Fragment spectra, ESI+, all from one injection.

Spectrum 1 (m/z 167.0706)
84.960  3
121.065  5 C8H9O+ (loss of CH2O2)
121.084  1
125.060  6 C7H9O2+ (loss of C2H2O)
149.060  20 C9H9O2+ (loss of H2O)
167.070  100 C9H11O3+ (precursor)
Call: [M+H]+ of C9H10O3; best candidate, uncertain: Paeonol, COc1ccc(C(C)=O)c(O)c1. Likely class: Organooxygen compounds. Observed at 464 s.
Possible structures for C9H10O3 [M+H]+ (probability): Paeonol, COc1ccc(C(C)=O)c(O)c1 (55%); COc1cccc(O)c1C(C)=O (6%); 2'-Hydroxy-5'-methoxyacetophenone, COc1ccc(O)c(C(C)=O)c1 (4%); not listed (35%)

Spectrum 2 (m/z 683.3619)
70.065  46 C4H8N+
72.081  19 C4H10N+
86.097  31 C5H12N+
133.061  9 C4H9N2O3+
213.087  10 C9H13N2O4+
230.114  100 C9H16N3O4+
355.187  5
Call: Ion formula probably C31H51N6O11+. Observed at 438 s.

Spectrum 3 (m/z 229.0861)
91.054  24 C7H7+ benzyl/tropylium
107.049  70 C7H7O+
111.044  8 C6H7O2+ (piece *C1=CC(=O)CC(O)=C1)
119.049  40 C8H7O+ (piece *C=Cc1ccc(O)cc1)
120.057  5
121.029  4
135.044  100 C8H7O2+ (piece *C=CC1=CC(=O)CC(O)=C1)
136.052  5
145.065  5 C10H9O+ (loss of C4H4O2)
165.070  9 C13H9+ (loss of CH2O2 + H2O)
181.097  5
183.081  12 C13H11O+ (loss of CH2O2)
211.076  11 C14H11O2+ (loss of H2O)
229.086  95 C14H13O3+ (precursor)
Call: Likely O=C1C=C(C=Cc2ccc(O)cc2)C=C(O)C1 (C14H12O3, [M+H]+). Likely class: Stilbenes. Observed at 426 s.
Possible structures for C14H12O3 [M+H]+ (probability): O=C1C=C(C=Cc2ccc(O)cc2)C=C(O)C1 (75%); not listed (25%)

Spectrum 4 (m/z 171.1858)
72.081  13 C4H10N+ (loss of C6H13N)
84.045  9
86.097  7 C5H12N+ (loss of C5H11N)
97.008  5
100.112  100 C6H14N+ (loss of C4H9N)
113.107  13 C6H13N2+ (loss of C4H10)
120.024  3
128.143  3
130.008  10
130.050  10
142.147  48
148.019  6
171.186  15 C10H23N2+ (precursor)
Call: Ion C10H23N2+, likely [M+H]+ of C10H22N2; structure open. Observed at 469 s.
Possible structures for C10H22N2 [M+H]+ (probability): N,N,N',N'-tetraethylethene-1,2-diamine, CCN(C=CN(CC)CC)CC (17%); not listed (83%)

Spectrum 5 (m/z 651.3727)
70.066  73 C4H8N+
86.097  2
130.050  8 C5H8NO3+
147.077  28 C5H11N2O3+
227.103  6 C10H15N2O4+
244.130  100 C10H18N3O4+
309.181  11 C16H25N2O4+
Call: Ion formula probably C31H51N6O9+. Observed at 456 s.

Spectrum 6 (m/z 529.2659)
70.066  16 C4H8N+
91.888  3
130.065  7 C9H8N+
227.118  59 C14H15N2O+
229.155  15 C11H21N2O3+
255.113  100 C15H15N2O2+
283.108  33 C16H15N2O3+
380.162  3
Call: Ion formula probably C27H37N4O7+. Another ion of the same compound would help confirm this. Observed at 449 s.

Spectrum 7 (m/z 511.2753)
70.066  100 C4H8N+
91.887  3
116.071  37 C5H10NO2+
239.139  3
283.129  33 C13H19N2O5+
Call: Ion C24H39N4O8+, likely [M+H]+ of C24H38N4O8; structure open. This scan alone may not settle the call. Observed at 437 s.

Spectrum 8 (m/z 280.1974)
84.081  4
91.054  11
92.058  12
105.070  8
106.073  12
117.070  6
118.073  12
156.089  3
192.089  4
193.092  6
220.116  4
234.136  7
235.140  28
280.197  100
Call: Ion formula probably C20H24N+. What was isolated is the M+2 isotope of that ion. Observed at 416 s.

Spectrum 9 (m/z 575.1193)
107.049  41 C7H7O+
137.023  3
153.018  34 C7H5O4+
177.018  12 C9H5O4+
195.029  88 C9H7O5+
207.028  10 C10H7O5+
213.039  2
283.060  4 C16H11O5+
301.071  100 C16H13O6+
Call: Ion formula probably C30H23O12+. Observed at 513 s.

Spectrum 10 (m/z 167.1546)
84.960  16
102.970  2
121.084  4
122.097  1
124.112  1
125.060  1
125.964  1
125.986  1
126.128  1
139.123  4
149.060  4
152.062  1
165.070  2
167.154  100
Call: Ion formula probably C10H19N2+. The call may need more than this one scan. Observed at 518 s.

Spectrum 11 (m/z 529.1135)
68.998  4
137.024  11 C7H5O3+
147.044  5 C9H7O2+
153.018  40 C7H5O4+
171.029  3
181.065  4 C13H9O+
185.060  7 C12H9O2+
187.075  12 C12H11O2+
199.075  8 C13H11O2+
213.055  16 C13H9O3+
227.070  13 C14H11O3+
255.065  100 C15H11O4+
273.076  22 C15H13O5+
377.098  5
Call: Ion formula probably C29H21O10+. Another ion of the same compound would help confirm this. Observed at 474 s.

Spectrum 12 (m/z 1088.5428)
70.066  97 C4H8N+
84.045  17 C4H6NO+
87.055  27 C3H7N2O+
91.890  13
116.071  18 C5H10NO2+
136.076  19 C8H10NO+
211.108  100 C10H15N2O3+
233.129  90 C13H17N2O2+
261.124  52 C14H17N2O3+
279.134  13 C14H19N2O4+
325.152  40
342.178  18 C14H24N5O5+
376.187  30
453.209  15
Call: Ion formula probably C53H74N11O14+. Observed at 427 s.

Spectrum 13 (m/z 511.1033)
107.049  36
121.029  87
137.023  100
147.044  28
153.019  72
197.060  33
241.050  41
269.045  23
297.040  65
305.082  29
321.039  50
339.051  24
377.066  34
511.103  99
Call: Low-mass fragments fit 107.049 C7H7O+. No formula scored well. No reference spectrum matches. Observed at 473 s.

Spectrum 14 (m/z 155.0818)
70.066  16 C4H8N+ (loss of C3H3NO2)
72.938  8
81.070  1
82.065  5 C5H8N+ (loss of C2H3NO2)
86.060  1 C4H8NO+ (loss of C3H3NO)
90.948  1
91.888  1
98.060  3 C5H8NO+ (loss of C2H3NO)
98.066  1
99.092  4 C5H11N2+ (loss of C2O2)
113.964  18
127.087  16 C6H11N2O+ (loss of CO)
131.974  3
155.082  100 C7H11N2O2+ (precursor)
Call: The ion is C7H11N2O2+. Observed at 437 s.

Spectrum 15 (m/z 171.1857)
72.081  15 C4H10N+ (loss of C6H13N)
84.045  9
86.097  7 C5H12N+ (loss of C5H11N)
89.071  2
97.008  4
100.112  100 C6H14N+ (loss of C4H9N)
113.107  15 C6H13N2+ (loss of C4H10)
120.024  4
128.144  3
130.008  8
130.050  11
142.147  54
148.019  5
171.186  14 C10H23N2+ (precursor)
Call: Ion C10H23N2+, likely [M+H]+ of C10H22N2; structure open. Observed at 494 s.
Possible structures for C10H22N2 [M+H]+ (probability): N,N,N',N'-tetraethylethene-1,2-diamine, CCN(C=CN(CC)CC)CC (17%); not listed (83%)

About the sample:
Instrument: Q Exactive
Preparation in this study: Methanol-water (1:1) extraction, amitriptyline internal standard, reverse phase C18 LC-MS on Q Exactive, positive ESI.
Setting: anaerobic
Run type: medium control
Method: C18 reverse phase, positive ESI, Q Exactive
Medium: diluted BHI
Treatment: reference chemical mix
Time: 12 h
Extract: methanol-water (1:1)
Project: Bacteroides thetaiotaomicron
Keywords: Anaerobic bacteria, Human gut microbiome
